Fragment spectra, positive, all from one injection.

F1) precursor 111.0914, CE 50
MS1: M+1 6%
(111.0916,999) <precursor>, (70.0651,168) <C4H8N+ loss of C2H3N>, (43.0542,7) <C3H7+ loss of C3H4N2>
Interpretation: The ion is C6H11N2+. This scan alone may not settle the call. Confidence 0.97. Retention 8.7 min.

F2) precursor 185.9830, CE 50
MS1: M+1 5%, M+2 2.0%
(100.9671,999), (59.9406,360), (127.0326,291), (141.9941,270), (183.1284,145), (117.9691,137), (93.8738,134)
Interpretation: Reads as inorganic or metal-containing ion. Confidence 0.80. Retention 8.7 min.

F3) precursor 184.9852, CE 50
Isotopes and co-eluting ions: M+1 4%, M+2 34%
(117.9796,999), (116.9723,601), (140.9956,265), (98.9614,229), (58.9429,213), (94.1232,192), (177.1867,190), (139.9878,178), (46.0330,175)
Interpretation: Reads as inorganic or metal-containing ion. Confidence 0.80. Retention 8.8 min.

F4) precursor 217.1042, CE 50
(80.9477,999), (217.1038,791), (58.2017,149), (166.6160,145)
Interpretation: Reads as inorganic or metal-containing ion. This scan alone may not settle the call. Confidence 0.78. The spectrum may be mixed. Retention 8.8 min.

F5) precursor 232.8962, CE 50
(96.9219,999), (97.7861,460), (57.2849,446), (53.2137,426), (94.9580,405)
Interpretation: Likely salt cluster ion: C2O2ClF3Na2K+. This scan alone may not settle the call. Confidence 0.94. Retention 8.8 min.

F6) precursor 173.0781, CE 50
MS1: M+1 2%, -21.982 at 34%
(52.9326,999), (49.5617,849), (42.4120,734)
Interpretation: The ion is C6H14NaO4+. Another ion of the same compound would help confirm this. Much of the strong signal is not assigned to this ion. Retention 8.8 min.

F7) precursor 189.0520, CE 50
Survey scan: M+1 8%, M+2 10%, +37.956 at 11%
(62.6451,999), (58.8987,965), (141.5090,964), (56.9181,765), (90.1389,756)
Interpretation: The ion is C6H14KO4+. Another ion of the same compound would help confirm this. Much of the strong signal is not assigned to this ion. Retention 8.8 min.

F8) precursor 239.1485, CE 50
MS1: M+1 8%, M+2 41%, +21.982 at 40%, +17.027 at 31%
(89.0597,999) <C4H9O2+>, (229.4736,274), (53.3755,248), (169.3262,223)
Interpretation: The ion is C10H23O6+. This scan alone may not settle the call. Confidence 0.92. Retention 8.8 min.
Chance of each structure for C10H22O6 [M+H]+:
- pentaethylene glycol, OCCOCCOCCOCCOCCO: 42%
- other: 58%

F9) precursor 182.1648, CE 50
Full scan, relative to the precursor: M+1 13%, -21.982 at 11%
(139.1229,999) <C8H15N2+ loss of C2H5N>, (170.8256,320), (111.0920,274) <C6H11N2+ loss of C4H9N>, (50.9191,263)
Interpretation: Ion C10H20N3+, likely [M+H]+ of C10H19N3; structure open. Confidence 0.73. Retention 8.8 min.

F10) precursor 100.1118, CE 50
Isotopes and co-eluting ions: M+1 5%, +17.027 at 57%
(100.1120,999) <precursor>, (55.0543,237) <C4H7+ loss of C2H7N>, (83.0859,118) <C6H11+ loss of NH3>, (72.0810,96) <C4H10N+ loss of C2H4>, (49.8990,80)
Interpretation: Ion C6H14N+, likely [M+H]+ of C6H13N; structure open. Confidence 0.85. Retention 8.8 min.
Chance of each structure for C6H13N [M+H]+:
- Cyclohexylamine, NC1CCCCC1: 24%
- 1,2-dimethylcyclobutan-1-amine, CC1CCC1(C)N: 8%
- 2-ethyl-3-methylcyclopropan-1-amine, CCC1C(C)C1N: 3%
- other: 65%

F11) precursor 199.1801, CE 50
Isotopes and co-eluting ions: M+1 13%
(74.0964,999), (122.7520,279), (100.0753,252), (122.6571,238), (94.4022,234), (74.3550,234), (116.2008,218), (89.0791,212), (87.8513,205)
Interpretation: Ion C11H23N2O+, likely [M+H]+ of C11H22N2O; structure open. Much of the strong signal is not assigned to this ion. Retention 8.8 min.

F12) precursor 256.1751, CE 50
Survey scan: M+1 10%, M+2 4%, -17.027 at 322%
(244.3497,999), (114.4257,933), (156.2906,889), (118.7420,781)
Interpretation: Best ion formula, uncertain: C10H26NO6+. Another ion of the same compound would help confirm this. Much of the strong signal is not assigned to this ion. Retention 8.8 min.

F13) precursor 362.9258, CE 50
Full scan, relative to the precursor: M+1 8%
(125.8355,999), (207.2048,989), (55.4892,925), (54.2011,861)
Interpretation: Likely salt cluster ion: C5HO6F6Na4+. This scan alone may not settle the call. Confidence 0.94. Retention 8.8 min.

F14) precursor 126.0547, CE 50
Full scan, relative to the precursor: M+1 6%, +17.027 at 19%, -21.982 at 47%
(108.0444,999) <C6H6NO+ loss of H2O>, (126.0553,498) <precursor>, (90.4220,219), (68.2013,213), (52.8428,204), (81.7551,180)
Interpretation: Ion C6H8NO2+, likely [M+H]+ of C6H7NO2; structure open. This scan alone may not settle the call. Confidence 0.91. Retention 8.8 min.

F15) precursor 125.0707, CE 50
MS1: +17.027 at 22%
(107.0606,999) <C6H7N2+ loss of H2O>, (125.0709,779) <precursor>, (50.3346,320), (88.6918,317)
Interpretation: [M+H]+ of C6H8N2O, probably 2,4-diaminophenol, Nc1ccc(O)c(N)c1. This scan alone may not settle the call. Confidence 0.72. Retention 8.8 min.
Chance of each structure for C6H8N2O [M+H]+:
- 2,4-diaminophenol, Nc1ccc(O)c(N)c1: 72%
- other: 28%

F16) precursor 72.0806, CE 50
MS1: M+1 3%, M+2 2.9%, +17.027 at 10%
(72.0807,999) <precursor>, (55.0542,344) <C4H7+ loss of NH3>, (44.0495,144) <C2H6N+ loss of C2H4>, (57.0574,107), (40.4909,52), (44.0289,49), (40.2962,46), (50.6237,45)
Interpretation: Ion C4H10N+, likely [M+H]+ of C4H9N; structure open. Confidence 0.89. Retention 8.8 min.
Chance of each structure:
- Pyrrolidine, C1CCNC1 as [M+H]+: 21%
- 1-amino-2-methylpropan-2-ol, CC(C)(O)CN as [M+H-H2O]+: 5%
- other: 74%

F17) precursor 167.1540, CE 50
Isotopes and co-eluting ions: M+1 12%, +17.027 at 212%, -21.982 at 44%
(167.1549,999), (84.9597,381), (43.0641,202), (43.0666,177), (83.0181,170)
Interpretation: Best ion formula, uncertain: C10H19N2+. Retention 8.8 min.

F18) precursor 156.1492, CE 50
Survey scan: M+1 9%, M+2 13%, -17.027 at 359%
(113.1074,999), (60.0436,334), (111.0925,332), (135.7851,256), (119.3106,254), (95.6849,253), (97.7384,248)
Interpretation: Ion C8H18N3+, likely [M+H]+ of C8H17N3; structure open. Much of the strong signal is not assigned to this ion. Retention 8.8 min.

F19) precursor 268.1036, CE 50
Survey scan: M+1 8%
(136.0617,999) <C5H6N5+>, (262.6884,163), (94.2488,153), (206.7954,152), (111.7363,147), (63.1760,146), (219.7372,143)
Interpretation: The ion is C10H14N5O4+. This scan alone may not settle the call. Confidence 0.95. Retention 8.8 min.
Chance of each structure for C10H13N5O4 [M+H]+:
- 2-(hydroxymethyl)-5-(2-imino-1H-purin-9-yl)oxolane-3,4-diol, N=c1nc2c(c[nH]1)ncn2C1OC(CO)C(O)C1O: 14%
- Adenosine, Nc1ncnc2c1ncn2C1OC(CO)C(O)C1O: 6%
- Nc1nncc2c1ncn2C1OC(CO)C(O)C1O: 4%
- other: 76%

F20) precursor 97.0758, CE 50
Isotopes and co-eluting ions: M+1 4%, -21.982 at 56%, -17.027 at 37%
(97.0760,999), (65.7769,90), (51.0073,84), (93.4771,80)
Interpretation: The ion is C5H9N2+. This scan alone may not settle the call. Retention 8.8 min.

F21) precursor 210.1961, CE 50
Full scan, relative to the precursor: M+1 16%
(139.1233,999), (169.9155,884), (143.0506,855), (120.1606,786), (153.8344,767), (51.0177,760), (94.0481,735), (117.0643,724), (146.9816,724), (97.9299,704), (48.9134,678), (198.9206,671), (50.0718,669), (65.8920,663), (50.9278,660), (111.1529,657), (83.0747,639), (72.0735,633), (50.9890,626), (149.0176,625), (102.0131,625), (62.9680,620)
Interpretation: Best ion formula, uncertain: C12H24N3+. This scan alone may not settle the call. Much of the strong signal is not assigned to this ion. Retention 8.8 min.

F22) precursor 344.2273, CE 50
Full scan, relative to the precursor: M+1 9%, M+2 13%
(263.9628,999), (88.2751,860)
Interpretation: Best ion formula, uncertain: C14H34NO8+. This scan alone may not settle the call. Much of the strong signal is not assigned to this ion. Retention 8.8 min.

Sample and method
Organism: Homo sapiens (uninfected)
Instrument: Thermo Orbitrap Exploris 240
Material: red blood cells
Treatment: vehicle (DMSO)
Time: 12 h
Health: uninfected
Sample: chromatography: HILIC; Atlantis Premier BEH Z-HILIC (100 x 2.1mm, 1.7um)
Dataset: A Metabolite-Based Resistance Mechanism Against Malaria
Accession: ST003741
